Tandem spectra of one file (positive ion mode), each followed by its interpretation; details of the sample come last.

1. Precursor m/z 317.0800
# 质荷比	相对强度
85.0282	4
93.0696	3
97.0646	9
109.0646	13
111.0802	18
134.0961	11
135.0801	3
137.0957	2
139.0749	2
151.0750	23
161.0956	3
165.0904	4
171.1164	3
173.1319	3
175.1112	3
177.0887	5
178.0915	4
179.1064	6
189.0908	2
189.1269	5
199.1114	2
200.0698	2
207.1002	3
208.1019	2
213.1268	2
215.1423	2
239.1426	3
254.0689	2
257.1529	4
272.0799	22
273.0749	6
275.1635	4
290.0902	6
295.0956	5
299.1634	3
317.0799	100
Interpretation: Small ions: 151.0750 C9H11O2+, 134.0961 C9H12N+, 111.0802 C7H11O+, 109.0646 C7H9O+, 97.0646 C6H9O+. Retention 4.4 min.

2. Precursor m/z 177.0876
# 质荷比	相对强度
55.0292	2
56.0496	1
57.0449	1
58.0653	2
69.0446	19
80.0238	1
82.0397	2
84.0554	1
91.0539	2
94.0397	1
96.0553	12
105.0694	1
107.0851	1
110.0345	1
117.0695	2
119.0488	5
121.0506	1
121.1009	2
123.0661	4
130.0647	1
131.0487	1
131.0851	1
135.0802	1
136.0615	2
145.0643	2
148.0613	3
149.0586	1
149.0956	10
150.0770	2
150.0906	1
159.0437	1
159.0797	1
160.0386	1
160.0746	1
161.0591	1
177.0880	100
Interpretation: Precursor loses HCN to 150.0770. Peaks explained: 148.0613 C6H6N5+, 123.0661 C5H7N4+, 96.0553 C4H6N3+, 69.0446 C3H5N2+. Best ion formula, uncertain: C7H9N6+. Retention 4.4 min.

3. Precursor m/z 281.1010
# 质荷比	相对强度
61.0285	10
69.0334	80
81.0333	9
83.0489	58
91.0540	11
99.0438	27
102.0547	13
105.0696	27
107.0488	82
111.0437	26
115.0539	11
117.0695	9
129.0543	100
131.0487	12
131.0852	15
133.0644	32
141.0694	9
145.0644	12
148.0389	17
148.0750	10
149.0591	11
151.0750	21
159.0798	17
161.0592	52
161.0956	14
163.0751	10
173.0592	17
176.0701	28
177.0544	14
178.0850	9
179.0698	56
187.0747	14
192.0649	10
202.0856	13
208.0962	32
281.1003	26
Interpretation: Precursor loses C5H8O4 to 149.0591, C6H8O6 to 105.0696. Fragments: 129.0543 C6H9O3+, 107.0488 C7H7O+, 83.0489 C5H7O+, 69.0334 C4H5O+. Best ion formula, uncertain: C14H17O6+. Retention 4.3 min.
Structure candidates for C14H16O6 [M+H]+, most likely first: CC(=O)OCC1Oc2ccccc2OCC1OC(C)=O (21%); CC(=O)OCC1OC=CC(c2ccco2)C1OC(C)=O (10%); CC(=O)OCC1Oc2ccccc2OC1COC(C)=O (6%); other (63%)

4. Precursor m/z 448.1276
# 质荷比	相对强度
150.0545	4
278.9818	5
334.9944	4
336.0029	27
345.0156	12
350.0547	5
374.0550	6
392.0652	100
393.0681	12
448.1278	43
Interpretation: Likely metal adduct ion. Retention 4.4 min.

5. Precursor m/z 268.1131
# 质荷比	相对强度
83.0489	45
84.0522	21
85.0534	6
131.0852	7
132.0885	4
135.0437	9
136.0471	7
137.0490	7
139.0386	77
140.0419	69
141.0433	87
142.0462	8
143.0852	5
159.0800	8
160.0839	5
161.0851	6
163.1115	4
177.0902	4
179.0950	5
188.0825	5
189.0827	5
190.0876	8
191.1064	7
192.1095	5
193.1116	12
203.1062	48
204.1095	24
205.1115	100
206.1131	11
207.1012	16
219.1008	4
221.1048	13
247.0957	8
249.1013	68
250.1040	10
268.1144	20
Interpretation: Small ions: 143.0852 C11H11+, 131.0852 C10H11+, 83.0489 C5H7O+. Retention 4.3 min.

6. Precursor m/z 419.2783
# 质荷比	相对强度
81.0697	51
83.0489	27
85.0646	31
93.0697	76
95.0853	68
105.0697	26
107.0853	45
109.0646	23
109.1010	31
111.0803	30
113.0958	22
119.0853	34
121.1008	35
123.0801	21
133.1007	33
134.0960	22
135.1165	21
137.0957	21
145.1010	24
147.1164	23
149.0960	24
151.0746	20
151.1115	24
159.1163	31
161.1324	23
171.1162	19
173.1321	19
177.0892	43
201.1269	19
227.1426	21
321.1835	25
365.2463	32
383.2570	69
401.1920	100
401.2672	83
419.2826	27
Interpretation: Precursor loses H2O to 401.2672, 2 H2O to 383.2570, 3 H2O to 365.2463. Fragments: 401.2672 C25H37O4+, 383.2570 C25H35O3+, 107.0853 C8H11+, 95.0853 C7H11+, 93.0697 C7H9+, 81.0697 C6H9+. Ion C25H39O5+, likely [M+H]+ of C25H38O5; structure open. Retention 4.4 min.

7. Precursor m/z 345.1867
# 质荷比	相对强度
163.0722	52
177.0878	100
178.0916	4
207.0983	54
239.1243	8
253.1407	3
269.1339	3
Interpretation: Best ion formula, uncertain: C13H25N6O5+. Another ion of the same compound would help confirm this. Retention 4.4 min.

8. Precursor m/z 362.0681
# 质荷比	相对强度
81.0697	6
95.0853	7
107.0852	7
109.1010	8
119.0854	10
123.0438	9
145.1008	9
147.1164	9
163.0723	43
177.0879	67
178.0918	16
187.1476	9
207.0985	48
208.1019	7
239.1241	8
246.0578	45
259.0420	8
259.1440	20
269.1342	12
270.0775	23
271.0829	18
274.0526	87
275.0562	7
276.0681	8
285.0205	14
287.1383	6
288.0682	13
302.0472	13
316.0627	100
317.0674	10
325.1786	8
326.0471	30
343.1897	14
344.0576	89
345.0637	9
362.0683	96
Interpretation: Precursor loses H2O to 344.0576, 2 H2O to 326.0471, CH2O2 to 316.0627, C2H2O3 to 288.0682. Ion C17H16NO6S+, likely [M+H]+ of C17H15NO6S; structure open. This scan alone may not settle the call. Retention 4.4 min.

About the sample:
Organism or sample type: Alternaria
Mass spectrometer: Q Exactive
Study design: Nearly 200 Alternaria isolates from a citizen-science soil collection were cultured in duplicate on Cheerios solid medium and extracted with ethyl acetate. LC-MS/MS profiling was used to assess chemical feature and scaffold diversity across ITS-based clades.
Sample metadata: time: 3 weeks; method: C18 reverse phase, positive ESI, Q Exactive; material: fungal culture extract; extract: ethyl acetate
Data set: Chemical and Genetic Fungal Diversity
